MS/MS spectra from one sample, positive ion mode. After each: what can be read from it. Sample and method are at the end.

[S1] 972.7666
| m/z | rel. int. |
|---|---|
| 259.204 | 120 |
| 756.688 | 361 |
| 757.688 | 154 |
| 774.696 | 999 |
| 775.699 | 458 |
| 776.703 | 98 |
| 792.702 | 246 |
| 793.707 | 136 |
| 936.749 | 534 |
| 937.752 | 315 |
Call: Neutral losses: 2 H2O to 936.749, C6H12O6 to 792.702. Elutes at 16.9 min.

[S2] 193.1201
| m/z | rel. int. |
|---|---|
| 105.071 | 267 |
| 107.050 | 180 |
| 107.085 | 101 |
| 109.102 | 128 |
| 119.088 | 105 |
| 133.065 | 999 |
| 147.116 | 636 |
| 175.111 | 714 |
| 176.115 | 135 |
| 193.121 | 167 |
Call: Ion formula C12H17O2+; adduct and structure open. A better scan would help confirm this. (p = 0.91). Elutes at 18.0 min.
Chance of each structure for C12H16O2 [M+H]+: Senkyunolide A, CCCCC1OC(=O)C2=C1CCC=C2 12%; none of these 88%
Peaks: 193.121 precursor; 175.111 C12H15O+ (loss of H2O); 147.116 C11H15+ (loss of CH2O2); 133.065 C9H9O+ (loss of C3H8O); 109.102 C8H13+ (loss of C4H4O2); 107.085 C8H11+ (loss of C4H6O2); 107.050 C7H7O+ (loss of C5H10O); 105.071 C8H9+ (loss of C4H8O2)

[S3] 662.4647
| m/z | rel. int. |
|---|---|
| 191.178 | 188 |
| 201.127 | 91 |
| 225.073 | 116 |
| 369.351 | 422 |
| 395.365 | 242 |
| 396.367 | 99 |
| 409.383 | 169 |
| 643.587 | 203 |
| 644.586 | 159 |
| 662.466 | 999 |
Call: No confident match or formula. Elutes at 16.8 min.

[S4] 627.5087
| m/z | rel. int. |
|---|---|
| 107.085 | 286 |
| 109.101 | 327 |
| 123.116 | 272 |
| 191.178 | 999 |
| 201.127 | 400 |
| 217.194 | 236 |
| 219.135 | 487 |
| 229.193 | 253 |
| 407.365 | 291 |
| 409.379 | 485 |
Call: Unknown. Elutes at 18.6 min.

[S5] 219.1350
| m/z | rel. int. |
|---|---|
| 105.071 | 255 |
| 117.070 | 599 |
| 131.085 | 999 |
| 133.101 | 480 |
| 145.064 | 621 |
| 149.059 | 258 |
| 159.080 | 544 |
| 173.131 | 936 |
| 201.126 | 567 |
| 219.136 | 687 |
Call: Neutral losses: H2O to 201.126, CH2O2 to 173.131. Elutes at 18.3 min.

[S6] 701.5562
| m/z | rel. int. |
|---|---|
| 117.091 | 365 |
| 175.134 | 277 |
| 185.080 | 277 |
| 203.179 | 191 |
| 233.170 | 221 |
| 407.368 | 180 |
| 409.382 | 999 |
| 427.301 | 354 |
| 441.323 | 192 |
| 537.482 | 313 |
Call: Unknown. Elutes at 18.8 min.

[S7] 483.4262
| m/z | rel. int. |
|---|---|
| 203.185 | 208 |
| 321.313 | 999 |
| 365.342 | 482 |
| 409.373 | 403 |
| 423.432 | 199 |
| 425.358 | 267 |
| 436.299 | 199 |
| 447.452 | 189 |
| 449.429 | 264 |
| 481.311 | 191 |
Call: Neutral losses: HCl to 447.452. Elutes at 15.6 min.

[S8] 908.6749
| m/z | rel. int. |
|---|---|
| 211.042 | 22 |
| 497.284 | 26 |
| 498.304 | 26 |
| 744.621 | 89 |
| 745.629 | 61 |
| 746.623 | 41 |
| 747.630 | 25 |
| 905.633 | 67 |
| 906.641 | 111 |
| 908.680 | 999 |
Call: Best ion formula, uncertain: C50H95NNaO11+. Likely class: Sphingolipids. This ion alone may not settle the call. (p = 0.88). Elutes at 15.8 min.
Peaks: 908.680 precursor; 746.623 C44H85NNaO6+

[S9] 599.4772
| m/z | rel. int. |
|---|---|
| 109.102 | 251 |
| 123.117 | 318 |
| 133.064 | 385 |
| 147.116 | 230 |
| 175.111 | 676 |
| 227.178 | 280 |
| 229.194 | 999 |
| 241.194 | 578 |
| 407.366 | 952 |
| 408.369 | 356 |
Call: By mass alone: 123.117 C9H15+, 109.102 C8H13+. Elutes at 18.4 min.

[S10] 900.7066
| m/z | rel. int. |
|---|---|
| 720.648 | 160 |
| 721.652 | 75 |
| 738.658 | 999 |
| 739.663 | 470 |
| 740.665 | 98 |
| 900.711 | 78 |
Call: Neutral losses: C6H10O5 to 738.658, C6H12O6 to 720.648. Elutes at 16.8 min.

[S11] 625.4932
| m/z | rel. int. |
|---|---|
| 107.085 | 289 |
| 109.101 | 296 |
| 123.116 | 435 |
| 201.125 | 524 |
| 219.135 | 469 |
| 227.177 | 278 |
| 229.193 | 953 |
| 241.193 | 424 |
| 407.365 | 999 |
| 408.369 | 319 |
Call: Unassigned. Elutes at 18.7 min.

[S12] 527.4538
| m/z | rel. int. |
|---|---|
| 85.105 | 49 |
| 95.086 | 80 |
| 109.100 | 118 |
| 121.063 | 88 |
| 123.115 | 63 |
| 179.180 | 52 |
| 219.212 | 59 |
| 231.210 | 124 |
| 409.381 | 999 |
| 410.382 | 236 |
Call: Best ion formula, uncertain: C34H59N2O2+. This ion alone may not settle the call. (p = 0.73). Elutes at 18.0 min.
Peaks: 231.210 C17H27+; 219.212 C16H27+; 179.180 C13H23+; 123.115 C9H15+; 121.063 C8H9O+; 109.100 C8H13+; 95.086 C7H11+

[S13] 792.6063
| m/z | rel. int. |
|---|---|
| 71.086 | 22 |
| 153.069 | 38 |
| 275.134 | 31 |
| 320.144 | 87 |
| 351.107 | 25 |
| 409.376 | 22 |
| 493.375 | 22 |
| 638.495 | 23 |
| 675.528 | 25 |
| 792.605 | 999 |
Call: By mass alone: 71.086 C5H11+. Elutes at 17.0 min.

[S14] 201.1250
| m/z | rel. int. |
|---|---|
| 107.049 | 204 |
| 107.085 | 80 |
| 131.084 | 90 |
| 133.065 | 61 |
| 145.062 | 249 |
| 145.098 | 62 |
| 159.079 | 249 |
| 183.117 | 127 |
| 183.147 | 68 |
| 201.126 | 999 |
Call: Best ion formula, uncertain: C14H17O+. A better scan would help confirm this. (p = 0.75). Elutes at 18.6 min.
Peaks: 201.126 precursor; 183.117 C14H15+ (loss of H2O); 159.079 C11H11O+ (loss of C3H6); 133.065 C9H9O+ (loss of C5H8); 131.084 C10H11+ (loss of C4H6O); 107.085 C8H11+ (loss of C6H6O); 107.049 C7H7O+ (loss of C7H10)

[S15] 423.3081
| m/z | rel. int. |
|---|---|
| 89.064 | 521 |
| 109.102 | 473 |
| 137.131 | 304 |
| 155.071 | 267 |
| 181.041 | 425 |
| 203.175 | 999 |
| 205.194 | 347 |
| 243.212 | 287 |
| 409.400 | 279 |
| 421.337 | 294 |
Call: By mass alone: 109.102 C8H13+. Elutes at 17.2 min.

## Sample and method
Organism: Euphorbia fiherenensis
Acquired on: Maxis II q-TOF
Study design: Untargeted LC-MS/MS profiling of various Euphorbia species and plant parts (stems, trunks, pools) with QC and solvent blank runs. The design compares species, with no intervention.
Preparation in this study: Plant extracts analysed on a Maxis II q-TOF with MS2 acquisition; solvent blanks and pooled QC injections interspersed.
Material: trunk
Title: Various plant parts
